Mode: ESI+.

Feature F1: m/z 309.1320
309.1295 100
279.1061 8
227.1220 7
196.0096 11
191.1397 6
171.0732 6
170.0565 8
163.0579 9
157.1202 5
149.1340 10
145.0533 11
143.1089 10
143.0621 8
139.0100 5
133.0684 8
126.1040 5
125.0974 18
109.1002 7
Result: Ion formula probably C14H22NaO6+. A better scan would help confirm this. Elutes at 271 s.

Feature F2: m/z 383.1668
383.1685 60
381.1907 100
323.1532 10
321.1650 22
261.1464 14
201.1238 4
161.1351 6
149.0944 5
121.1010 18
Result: Ion formula probably C17H28NaO8+. A better scan would help confirm this. Elutes at 278 s.

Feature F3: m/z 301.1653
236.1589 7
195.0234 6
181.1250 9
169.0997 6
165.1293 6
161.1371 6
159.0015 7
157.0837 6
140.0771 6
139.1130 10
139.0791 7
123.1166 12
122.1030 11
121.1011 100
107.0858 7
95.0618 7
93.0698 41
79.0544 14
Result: Precursor loses C6H10O5 to 139.1130, C6H12O6 to 121.1011. Fragment formulas: 123.1166 C9H15+, 121.1011 C9H13+, 107.0858 C8H11+, 93.0698 C7H9+, 79.0544 C6H7+. Ion formula probably C15H25O6+. Confidence 0.90. Elutes at 275 s.

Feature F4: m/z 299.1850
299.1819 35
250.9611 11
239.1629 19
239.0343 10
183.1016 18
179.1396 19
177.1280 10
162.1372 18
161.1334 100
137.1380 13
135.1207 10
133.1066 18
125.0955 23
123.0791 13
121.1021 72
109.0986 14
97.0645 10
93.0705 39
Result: Precursor loses C2H4O2 to 239.1629. Assigned ions: 125.0955 C8H13O+, 93.0705 C7H9+. Likely formula C16H26O5 ([M+H]+, ion C16H27O5+). Elutes at 279 s.

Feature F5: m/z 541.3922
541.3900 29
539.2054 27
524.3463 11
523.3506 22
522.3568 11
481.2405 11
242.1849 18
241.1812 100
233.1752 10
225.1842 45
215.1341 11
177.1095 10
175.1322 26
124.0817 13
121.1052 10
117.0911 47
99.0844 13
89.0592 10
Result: Composition C27H57O10+; not identified further. A better scan would help confirm this. Elutes at 282 s.

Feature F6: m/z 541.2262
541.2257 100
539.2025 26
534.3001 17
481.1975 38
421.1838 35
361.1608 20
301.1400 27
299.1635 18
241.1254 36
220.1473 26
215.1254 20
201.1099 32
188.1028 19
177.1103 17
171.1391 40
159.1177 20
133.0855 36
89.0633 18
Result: Precursor loses C6H12O6 to 361.1608. Elutes at 271 s.

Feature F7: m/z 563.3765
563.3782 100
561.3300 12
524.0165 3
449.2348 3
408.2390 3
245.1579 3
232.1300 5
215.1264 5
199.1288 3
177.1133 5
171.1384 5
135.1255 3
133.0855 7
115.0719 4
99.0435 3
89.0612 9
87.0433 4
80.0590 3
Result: Composition C27H56NaO10+; not identified further. Another ion of the same compound would help confirm this. Elutes at 280 s.

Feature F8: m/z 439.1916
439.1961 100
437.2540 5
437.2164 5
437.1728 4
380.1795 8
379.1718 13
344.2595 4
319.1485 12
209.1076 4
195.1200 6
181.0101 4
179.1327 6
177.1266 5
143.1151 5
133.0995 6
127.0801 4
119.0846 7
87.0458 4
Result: Precursor loses C2H4O2 to 379.1718. Ion formula probably C20H32NaO9+. A better scan would help confirm this. Elutes at 271 s.

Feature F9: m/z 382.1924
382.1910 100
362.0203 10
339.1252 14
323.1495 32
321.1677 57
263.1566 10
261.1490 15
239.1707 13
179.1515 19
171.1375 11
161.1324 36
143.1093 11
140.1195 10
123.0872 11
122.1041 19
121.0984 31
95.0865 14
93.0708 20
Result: Low-mass fragments fit 161.1324 C12H17+. Elutes at 280 s.

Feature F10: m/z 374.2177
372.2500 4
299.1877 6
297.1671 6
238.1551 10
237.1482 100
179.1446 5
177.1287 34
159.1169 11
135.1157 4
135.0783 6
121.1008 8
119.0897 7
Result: Composition C18H32NO7+; not identified further. A better scan would help confirm this. Confidence 0.92. Elutes at 276 s.

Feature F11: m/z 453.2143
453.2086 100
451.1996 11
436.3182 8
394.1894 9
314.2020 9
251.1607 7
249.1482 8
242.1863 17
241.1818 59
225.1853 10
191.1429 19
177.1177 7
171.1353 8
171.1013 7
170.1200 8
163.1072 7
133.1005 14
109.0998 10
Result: Low-mass fragments fit 163.1072 C6H15N2O3+. Elutes at 283 s.

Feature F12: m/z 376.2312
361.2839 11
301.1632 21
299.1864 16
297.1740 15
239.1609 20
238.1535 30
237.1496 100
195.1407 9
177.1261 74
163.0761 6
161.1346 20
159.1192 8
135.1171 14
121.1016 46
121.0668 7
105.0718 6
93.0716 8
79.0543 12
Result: Ion formula probably C18H34NO7+. A better scan would help confirm this. Much of the strong signal is not assigned to this ion. Elutes at 274 s.

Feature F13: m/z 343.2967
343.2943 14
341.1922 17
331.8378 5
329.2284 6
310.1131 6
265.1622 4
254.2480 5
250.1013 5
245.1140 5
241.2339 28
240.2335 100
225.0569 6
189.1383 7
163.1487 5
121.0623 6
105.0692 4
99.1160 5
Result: Assigned ions: 254.2480 C16H32NO+, 163.1487 C12H19+, 99.1160 C7H15+. Ion formula probably C19H39N2O3+. Elutes at 277 s.

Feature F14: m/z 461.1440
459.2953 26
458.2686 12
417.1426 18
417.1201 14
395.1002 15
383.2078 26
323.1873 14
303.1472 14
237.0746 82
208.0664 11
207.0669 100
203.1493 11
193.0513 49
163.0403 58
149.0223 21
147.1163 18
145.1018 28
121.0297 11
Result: Ion formula probably C23H25O10+. A better scan would help confirm this. Elutes at 279 s.

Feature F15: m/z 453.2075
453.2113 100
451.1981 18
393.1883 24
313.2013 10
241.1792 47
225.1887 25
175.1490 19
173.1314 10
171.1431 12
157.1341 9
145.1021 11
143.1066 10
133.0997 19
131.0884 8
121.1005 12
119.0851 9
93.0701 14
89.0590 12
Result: Ion formula probably C21H34NaO9+. A better scan would help confirm this. Elutes at 282 s.

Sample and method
Sample origin: Homo sapiens
MS platform: maXis
Study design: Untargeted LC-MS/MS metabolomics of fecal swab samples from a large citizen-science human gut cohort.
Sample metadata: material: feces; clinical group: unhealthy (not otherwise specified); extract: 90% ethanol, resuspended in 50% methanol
Data set: AmericanGut3K dataset
Accession: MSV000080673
